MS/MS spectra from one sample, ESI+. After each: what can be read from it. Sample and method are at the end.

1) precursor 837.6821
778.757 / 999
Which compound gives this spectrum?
Best ion formula, uncertain: C47H95N2NaO6P+. Another ion of the same compound would help confirm this. Much of the strong signal is not assigned to this ion. Eluted at 24.5 min.

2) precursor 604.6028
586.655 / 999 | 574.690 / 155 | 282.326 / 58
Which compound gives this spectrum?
Composition C40H78NO2+; not identified further. This scan alone may not settle the call. Much of the strong signal is not assigned to this ion. Eluted at 24.5 min.

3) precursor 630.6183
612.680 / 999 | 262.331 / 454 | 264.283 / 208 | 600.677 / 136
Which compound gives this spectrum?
Composition C42H80NO2+; not identified further. This scan alone may not settle the call. Much of the strong signal is not assigned to this ion. Eluted at 24.6 min.

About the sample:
MS platform: LTQ Velos ETD
Run type: pooled QC
Method: LC-MS/MS lipidomics positive mode
Title: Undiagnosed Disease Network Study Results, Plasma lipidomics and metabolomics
